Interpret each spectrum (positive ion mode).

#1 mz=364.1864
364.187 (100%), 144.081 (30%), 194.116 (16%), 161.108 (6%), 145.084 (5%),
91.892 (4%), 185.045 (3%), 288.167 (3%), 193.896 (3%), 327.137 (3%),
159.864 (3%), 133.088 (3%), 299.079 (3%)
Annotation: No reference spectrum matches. Ranked ion formulas (unconfirmed): C18H26N3O5+ (score 0.22, explains 56%). Precursor loses C8H13NO5 to 161.108. By mass alone: 161.108 C10H13N2+, 144.081 C10H10N+. RT = 1.5 min

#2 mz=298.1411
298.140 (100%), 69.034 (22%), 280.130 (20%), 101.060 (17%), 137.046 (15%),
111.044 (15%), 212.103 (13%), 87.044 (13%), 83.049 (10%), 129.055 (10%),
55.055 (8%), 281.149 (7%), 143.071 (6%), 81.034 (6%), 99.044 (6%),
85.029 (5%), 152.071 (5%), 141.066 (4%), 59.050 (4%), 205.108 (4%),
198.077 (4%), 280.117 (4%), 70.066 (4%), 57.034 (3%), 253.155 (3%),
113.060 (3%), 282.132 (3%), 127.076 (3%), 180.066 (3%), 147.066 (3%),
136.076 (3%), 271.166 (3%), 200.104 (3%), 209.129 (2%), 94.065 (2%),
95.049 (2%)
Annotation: Likely formula C13H19N3O5 ([M+H]+, ion C13H20N3O5+). Confidence 0.71. RT = 0.4 min.
Assigned peaks: 298.140 C13H20N3O5+ precursor; 280.130 C13H18N3O4+ (H2O lost); 212.103 C9H14N3O3+ (C4H6O2 lost); 209.129 C11H17N2O2+ (C2H3NO3 lost); 205.108 C9H17O5+ (C4H3N3 lost); 200.104 C8H14N3O3+ (C5H6O2 lost); 198.077 C9H12NO4+ (C4H8N2O lost); 180.066 C9H10NO3+ (C4H10N2O2 lost); 152.071 C8H10NO2+ (C5H10N2O3 lost); 147.066 C6H11O4+ (C7H9N3O lost); 143.071 C7H11O3+ (C6H9N3O2 lost); 141.066 C6H9N2O2+ (C7H11NO3 lost); 136.076 C8H10NO+ (C5H10N2O4 lost); 129.055 C6H9O3+ (C7H11N3O2 lost); 127.076 C7H11O2+ (C6H9N3O3 lost); 113.060 C6H9O2+ (C7H11N3O3 lost); 111.044 C6H7O2+ (C7H13N3O3 lost); 101.060 C5H9O2+ (C8H11N3O3 lost); 99.044 C5H7O2+ (C8H13N3O3 lost); 95.049 C6H7O+; 94.065 C6H8N+; 87.044 C4H7O2+; 85.029 C4H5O2+; 83.049 C5H7O+; 81.034 C5H5O+; 70.066 C4H8N+; 69.034 C4H5O+; 59.050 C3H7O+; 57.034 C3H5O+; 55.055 C4H7+

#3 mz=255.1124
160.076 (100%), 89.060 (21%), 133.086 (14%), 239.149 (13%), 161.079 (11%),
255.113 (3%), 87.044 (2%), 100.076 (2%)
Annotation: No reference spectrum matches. No formula scored well. By mass alone: 133.086 C6H13O3+, 89.060 C4H9O2+. RT = 1.0 min

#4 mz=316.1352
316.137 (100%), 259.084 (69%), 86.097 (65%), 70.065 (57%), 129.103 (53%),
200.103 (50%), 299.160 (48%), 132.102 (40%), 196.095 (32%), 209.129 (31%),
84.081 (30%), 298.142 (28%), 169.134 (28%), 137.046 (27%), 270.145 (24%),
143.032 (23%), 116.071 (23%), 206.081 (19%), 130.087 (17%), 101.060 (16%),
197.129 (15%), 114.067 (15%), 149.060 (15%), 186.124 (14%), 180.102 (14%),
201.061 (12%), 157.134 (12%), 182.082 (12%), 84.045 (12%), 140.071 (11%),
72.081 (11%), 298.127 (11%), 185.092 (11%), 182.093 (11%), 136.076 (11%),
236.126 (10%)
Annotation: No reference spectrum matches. No formula scored well. By mass alone: 140.071 C7H10NO2+, 137.046 C5H5N4O+, 136.076 C8H10NO+, 132.102 C6H14NO2+, 130.087 C6H12NO2+, 116.071 C5H10NO2+, 114.067 C4H8N3O+, 101.060 C5H9O2+, 86.097 C5H12N+, 84.081 C5H10N+, 84.045 C4H6NO+, 72.081 C4H10N+, 70.065 C4H8N+. RT = 0.4 min

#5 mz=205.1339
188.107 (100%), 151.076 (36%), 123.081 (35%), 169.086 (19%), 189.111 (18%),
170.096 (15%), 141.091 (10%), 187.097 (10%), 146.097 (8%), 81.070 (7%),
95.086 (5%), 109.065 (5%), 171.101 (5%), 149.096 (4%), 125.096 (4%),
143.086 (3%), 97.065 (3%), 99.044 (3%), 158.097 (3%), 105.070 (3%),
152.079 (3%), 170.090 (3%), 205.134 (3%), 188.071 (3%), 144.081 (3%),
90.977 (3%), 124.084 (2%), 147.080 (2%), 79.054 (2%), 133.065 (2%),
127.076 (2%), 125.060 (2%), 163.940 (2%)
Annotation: Likely formula C12H16N2O ([M+H]+, ion C12H17N2O+). Confidence 0.80. RT = 1.8 min.
Assigned peaks: 205.134 C12H17N2O+ precursor; 188.107 C12H14NO+ (NH3 lost); 170.096 C12H12N+ (H2O + NH3 lost); 146.097 C10H12N+ (C2H5NO lost); 123.081 C8H11O+ (C4H6N2 lost); 109.065 C7H9O+ (C5H8N2 lost); 95.086 C7H11+ (C5H6N2O lost); 81.070 C6H9+ (C6H8N2O lost)

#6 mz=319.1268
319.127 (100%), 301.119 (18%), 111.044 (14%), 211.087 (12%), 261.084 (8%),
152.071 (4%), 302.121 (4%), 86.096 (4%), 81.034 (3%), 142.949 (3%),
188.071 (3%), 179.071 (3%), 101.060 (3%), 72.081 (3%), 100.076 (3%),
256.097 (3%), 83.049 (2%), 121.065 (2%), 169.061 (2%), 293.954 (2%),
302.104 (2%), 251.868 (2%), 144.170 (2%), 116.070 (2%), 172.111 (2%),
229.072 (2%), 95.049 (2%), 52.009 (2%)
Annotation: Best ion formula, uncertain: C14H20N2NaO5+. Another ion of the same compound would help confirm this. Confidence 0.73. RT = 0.7 min.
Assigned peaks: 319.127 C14H20N2NaO5+ precursor; 261.084 C11H14N2NaO4+ (C3H6O lost); 229.072 C11H12NNaO3+•; 211.087 C13H11N2O+ (CH9NaO4 lost); 188.071 C11H10NO2+ (C3H10NNaO3 lost); 179.071 C10H11O3+ (C4H9N2NaO2 lost); 172.111 C12H14N+ (C2H6NNaO5 lost); 169.061 C7H9N2O3+ (C7H11NaO2 lost); 152.071 C8H10NO2+ (C6H10NNaO3 lost); 121.065 C8H9O+ (C6H11N2NaO4 lost); 116.070 C5H10NO2+; 111.044 C6H7O2+; 101.060 C5H9O2+; 100.076 C5H10NO+; 95.049 C6H7O+; 86.096 C5H12N+; 83.049 C5H7O+; 81.034 C5H5O+; 72.081 C4H10N+

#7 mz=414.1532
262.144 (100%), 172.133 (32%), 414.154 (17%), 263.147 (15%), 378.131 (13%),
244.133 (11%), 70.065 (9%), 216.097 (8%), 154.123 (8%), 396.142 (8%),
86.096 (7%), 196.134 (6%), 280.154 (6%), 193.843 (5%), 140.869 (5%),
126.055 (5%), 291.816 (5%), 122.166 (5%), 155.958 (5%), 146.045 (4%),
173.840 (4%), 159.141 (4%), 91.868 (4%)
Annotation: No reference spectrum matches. Ranked ion formulas (unconfirmed): C20H25NNaO7+ (score 0.44, explains 73%). Precursor loses 2 H2O to 378.131. By mass alone: 172.133 C9H18NO2+, 154.123 C9H16NO+, 86.096 C5H12N+, 70.065 C4H8N+. RT = 1.3 min

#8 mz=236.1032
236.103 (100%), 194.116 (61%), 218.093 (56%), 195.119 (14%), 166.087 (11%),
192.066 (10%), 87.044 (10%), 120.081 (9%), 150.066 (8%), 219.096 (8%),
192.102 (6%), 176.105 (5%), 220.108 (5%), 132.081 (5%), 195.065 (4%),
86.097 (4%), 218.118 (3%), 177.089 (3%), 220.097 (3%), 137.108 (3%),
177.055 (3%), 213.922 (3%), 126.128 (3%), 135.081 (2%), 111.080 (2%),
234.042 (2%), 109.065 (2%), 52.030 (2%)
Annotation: Likely formula C11H13N3O3 ([M+H]+, ion C11H14N3O3+). Class: Carboxylic acids and derivatives. This scan alone may not settle the call. Confidence 0.92. RT = 1.0 min.
Chance of each structure for C11H13N3O3 [M+H]+: 4-[(2-oxo-1,3-dihydrobenzimidazol-5-yl)amino]butanoic acid, O=C(O)CCCNc1ccc2[nH]c(=O)[nH]c2c1 0.44; none of these 0.56
Assigned peaks: 236.103 C11H14N3O3+ precursor; 218.093 C11H12N3O2+ (H2O lost); 192.066 C10H10NO3+ (CH4N2 lost); 177.055 C10H9O3+ (CH5N3 lost); 166.087 C9H12NO2+ (C2H2N2O lost); 150.066 C7H8N3O+ (C4H6O2 lost); 137.108 C8H13N2+ (C3HNO3 lost); 132.081 C9H10N+ (C2H4N2O3 lost); 120.081 C8H10N+ (C3H4N2O3 lost); 87.044 C4H7O2+ (C7H7N3O lost)

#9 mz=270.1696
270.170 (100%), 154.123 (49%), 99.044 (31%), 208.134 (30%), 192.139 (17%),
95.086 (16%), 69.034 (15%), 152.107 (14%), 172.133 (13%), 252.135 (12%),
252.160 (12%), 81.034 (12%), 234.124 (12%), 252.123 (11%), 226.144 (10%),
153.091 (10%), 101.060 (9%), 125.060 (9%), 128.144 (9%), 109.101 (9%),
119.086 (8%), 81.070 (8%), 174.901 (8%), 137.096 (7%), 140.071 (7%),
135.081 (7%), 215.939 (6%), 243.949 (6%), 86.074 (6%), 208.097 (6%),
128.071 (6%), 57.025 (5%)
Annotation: Best ion formula, uncertain: C14H24NO4+. Confidence 0.69. RT = 1.5 min.
Assigned peaks: 270.170 C14H24NO4+ precursor; 252.160 C14H22NO3+ (H2O lost); 252.135 C14H20O4+•; 226.144 C12H20NO3+ (C2H4O lost); 208.134 C12H18NO2+ (C2H6O2 lost); 208.097 C11H14NO3+ (C3H10O lost); 192.139 C12H18NO+ (C2H6O3 lost); 172.133 C9H18NO2+ (C5H6O2 lost); 154.123 C9H16NO+ (C5H8O3 lost); 153.091 C9H13O2+ (C5H11NO2 lost); 152.107 C9H14NO+ (C5H10O3 lost); 140.071 C7H10NO2+ (C7H14O2 lost); 137.096 C9H13O+ (C5H11NO3 lost); 135.081 C9H11O+ (C5H13NO3 lost); 128.144 C8H18N+ (C6H6O4 lost); 128.071 C6H10NO2+ (C8H14O2 lost); 125.060 C7H9O2+ (C7H15NO2 lost); 119.086 C9H11+ (C5H13NO4 lost); 109.101 C8H13+ (C6H11NO4 lost); 101.060 C5H9O2+ (C9H15NO2 lost); 99.044 C5H7O2+ (C9H17NO2 lost); 95.086 C7H11+ (C7H13NO4 lost); 81.070 C6H9+ (C8H15NO4 lost); 81.034 C5H5O+ (C9H19NO3 lost); 69.034 C4H5O+

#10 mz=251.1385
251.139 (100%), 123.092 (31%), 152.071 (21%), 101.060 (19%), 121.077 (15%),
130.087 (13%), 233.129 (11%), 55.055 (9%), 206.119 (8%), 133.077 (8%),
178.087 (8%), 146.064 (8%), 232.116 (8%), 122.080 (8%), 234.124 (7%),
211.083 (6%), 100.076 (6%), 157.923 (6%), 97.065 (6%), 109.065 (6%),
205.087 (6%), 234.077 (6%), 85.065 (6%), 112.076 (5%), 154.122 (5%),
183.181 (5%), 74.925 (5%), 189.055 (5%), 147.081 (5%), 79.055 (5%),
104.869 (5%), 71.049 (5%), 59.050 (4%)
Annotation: Ion formula C13H19N2O3+; adduct and structure open. This scan alone may not settle the call. Confidence 0.90. RT = 1.5 min.
Assigned peaks: 251.139 C13H19N2O3+ precursor; 233.129 C13H17N2O2+ (H2O lost); 206.119 C12H16NO2+ (CH3NO lost); 205.087 C12H13O3+ (CH6N2 lost); 178.087 C10H12NO2+ (C3H7NO lost); 154.122 C9H16NO+ (C4H3NO2 lost); 152.071 C8H10NO2+ (C5H9NO lost); 147.081 C10H11O+ (C3H8N2O2 lost); 133.077 C8H9N2+ (C5H10O3 lost); 130.087 C6H12NO2+ (C7H7NO lost); 123.092 C7H11N2+ (C6H8O3 lost); 121.077 C7H9N2+ (C6H10O3 lost); 112.076 C6H10NO+ (C7H9NO2 lost); 109.065 C7H9O+ (C6H10N2O2 lost); 101.060 C5H9O2+ (C8H10N2O lost); 100.076 C5H10NO+ (C8H9NO2 lost); 97.065 C6H9O+ (C7H10N2O2 lost); 85.065 C5H9O+ (C8H10N2O2 lost); 79.055 C6H7+ (C7H12N2O3 lost); 71.049 C4H7O+ (C9H12N2O2 lost); 59.050 C3H7O+ (C10H12N2O2 lost); 55.055 C4H7+ (C9H12N2O3 lost)

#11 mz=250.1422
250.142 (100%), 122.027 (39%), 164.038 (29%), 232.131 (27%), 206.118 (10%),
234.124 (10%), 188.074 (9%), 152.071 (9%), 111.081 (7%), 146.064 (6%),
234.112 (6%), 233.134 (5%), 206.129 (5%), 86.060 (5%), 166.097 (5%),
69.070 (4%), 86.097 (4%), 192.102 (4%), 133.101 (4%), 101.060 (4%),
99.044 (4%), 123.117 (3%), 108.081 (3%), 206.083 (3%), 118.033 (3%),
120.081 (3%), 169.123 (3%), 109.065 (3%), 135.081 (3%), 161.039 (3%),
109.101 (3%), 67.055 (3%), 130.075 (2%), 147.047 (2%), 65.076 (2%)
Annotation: Ion formula C12H21NNaO3+; adduct and structure open. Another ion of the same compound would help confirm this. RT = 2.0 min

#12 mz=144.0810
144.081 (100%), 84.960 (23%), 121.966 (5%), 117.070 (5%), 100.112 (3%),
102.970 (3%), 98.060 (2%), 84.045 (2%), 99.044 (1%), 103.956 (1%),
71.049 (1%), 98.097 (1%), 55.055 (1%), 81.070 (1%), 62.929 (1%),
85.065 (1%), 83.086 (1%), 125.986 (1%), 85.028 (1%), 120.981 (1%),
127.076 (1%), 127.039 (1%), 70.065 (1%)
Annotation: Best ion formula, uncertain: C10H10N+. This scan alone may not settle the call. RT = 1.5 min

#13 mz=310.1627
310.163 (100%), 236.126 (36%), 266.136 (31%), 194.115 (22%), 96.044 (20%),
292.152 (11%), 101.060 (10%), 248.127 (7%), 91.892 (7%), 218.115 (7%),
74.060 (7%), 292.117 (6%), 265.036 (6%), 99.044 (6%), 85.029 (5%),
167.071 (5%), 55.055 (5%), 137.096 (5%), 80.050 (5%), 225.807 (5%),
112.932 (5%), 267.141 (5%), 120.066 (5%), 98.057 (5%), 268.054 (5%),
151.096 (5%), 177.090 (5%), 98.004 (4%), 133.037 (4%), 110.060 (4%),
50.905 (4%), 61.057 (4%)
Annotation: Best ion formula, uncertain: C14H25NNaO5+. Confidence 0.76. RT = 1.8 min.
Assigned peaks: 310.163 C14H25NNaO5+ precursor; 292.152 C14H23NNaO4+ (H2O lost); 266.136 C12H21NNaO4+ (C2H4O lost); 248.127 C12H19NNaO3+ (C2H6O2 lost); 236.126 C11H19NNaO3+ (C3H6O2 lost); 218.115 C11H17NNaO2+ (C3H8O3 lost); 194.115 C9H17NNaO2+ (C5H8O3 lost); 167.071 C9H11O3+ (C5H14NNaO2 lost); 151.096 C6H15O4+ (C8H10NNaO lost); 137.096 C9H13O+ (C5H12NNaO4 lost); 120.066 C4H10NO3+ (C10H15NaO2 lost); 110.060 C6H8NO+; 101.060 C5H9O2+; 99.044 C5H7O2+; 98.057 C3H9NNaO+; 96.044 C5H6NO+; 85.029 C4H5O2+; 80.050 C5H6N+; 74.060 C3H8NO+; 55.055 C4H7+

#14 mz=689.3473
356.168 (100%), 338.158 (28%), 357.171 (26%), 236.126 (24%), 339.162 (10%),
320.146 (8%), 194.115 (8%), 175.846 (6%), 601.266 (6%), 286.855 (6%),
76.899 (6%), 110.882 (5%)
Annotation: Likely formula C15H27NO7 ([2M+Na]+, ion C30H54N2NaO14+). Another ion of the same compound would help confirm this. Confidence 0.86. RT = 1.5 min.
Assigned peaks: 356.168 C15H27NNaO7+; 338.158 C15H25NNaO6+; 320.146 C15H23NNaO5+; 236.126 C11H19NNaO3+; 194.115 C9H17NNaO2+

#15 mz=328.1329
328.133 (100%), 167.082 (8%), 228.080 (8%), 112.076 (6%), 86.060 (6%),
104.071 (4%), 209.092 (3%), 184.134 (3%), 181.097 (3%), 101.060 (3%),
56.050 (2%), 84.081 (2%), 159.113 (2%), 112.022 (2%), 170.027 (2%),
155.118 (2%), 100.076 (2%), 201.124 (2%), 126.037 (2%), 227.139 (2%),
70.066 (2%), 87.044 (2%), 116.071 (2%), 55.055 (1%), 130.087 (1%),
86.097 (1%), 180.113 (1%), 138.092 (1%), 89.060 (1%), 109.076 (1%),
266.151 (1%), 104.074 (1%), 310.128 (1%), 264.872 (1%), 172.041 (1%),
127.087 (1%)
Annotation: Best ion formula, uncertain: C14H22N3O4S+. Another ion of the same compound would help confirm this. Confidence 0.54. RT = 1.0 min.
Assigned peaks: 328.133 C14H22N3O4S+ precursor; 266.151 C13H20N3O3+ (CH2OS lost); 228.080 C9H14N3O2S+ (C5H8O2 lost); 227.139 C11H19N2O3+ (C3H3NOS lost); 209.092 C10H13N2O3+ (C4H9NOS lost); 201.124 C9H17N2O3+ (C5H5NOS lost); 184.134 C10H18NO2+ (C4H4N2O2S lost); 181.097 C9H13N2O2+ (C5H9NO2S lost); 180.113 C9H14N3O+ (C5H8O3S lost); 170.027 C7H8NO2S+ (C7H14N2O2 lost); 167.082 C8H11N2O2+ (C6H11NO2S lost); 159.113 C7H15N2O2+ (C7H7NO2S lost); 155.118 C8H15N2O+ (C6H7NO3S lost); 138.092 C8H12NO+ (C6H10N2O3S lost); 130.087 C6H12NO2+ (C8H10N2O2S lost); 127.087 C6H11N2O+; 126.037 C6H8NS+; 116.071 C5H10NO2+; 112.076 C6H10NO+; 112.022 C5H6NS+; 109.076 C6H9N2+; 104.071 C4H10NO2+; 101.060 C5H9O2+; 100.076 C5H10NO+; 87.044 C4H7O2+; 86.097 C5H12N+; 86.060 C4H8NO+; 84.081 C5H10N+; 70.066 C4H8N+; 56.050 C3H6N+; 55.055 C4H7+

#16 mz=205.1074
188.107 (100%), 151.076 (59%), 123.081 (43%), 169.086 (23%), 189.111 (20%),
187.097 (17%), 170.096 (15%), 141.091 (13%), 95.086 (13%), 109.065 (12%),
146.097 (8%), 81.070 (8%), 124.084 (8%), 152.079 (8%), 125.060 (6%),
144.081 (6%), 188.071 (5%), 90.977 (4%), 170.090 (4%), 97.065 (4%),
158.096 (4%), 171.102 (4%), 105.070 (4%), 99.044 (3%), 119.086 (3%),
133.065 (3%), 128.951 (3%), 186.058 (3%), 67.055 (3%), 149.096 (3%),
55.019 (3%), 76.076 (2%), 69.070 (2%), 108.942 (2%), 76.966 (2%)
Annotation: Best ion formula, uncertain: C9H17O5+. Confidence 0.82. RT = 1.8 min.
Assigned peaks: 187.097 C9H15O4+ (H2O lost); 169.086 C9H13O3+ (2 H2O lost); 151.076 C9H11O2+ (3 H2O lost); 141.091 C8H13O2+ (CH2O2 + H2O lost); 125.060 C7H9O2+ (C2H8O3 lost); 123.081 C8H11O+ (CH6O4 lost); 109.065 C7H9O+ (C2H8O4 lost); 97.065 C6H9O+ (C3H8O4 lost); 95.086 C7H11+ (C2H6O5 lost); 81.070 C6H9+ (C3H8O5 lost)

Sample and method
Species: Homo sapiens
Mass spectrometer: Q Exactive
Study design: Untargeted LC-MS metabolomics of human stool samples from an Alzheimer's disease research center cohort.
Material: stool
Study: U19 Stanford ADRC Samples
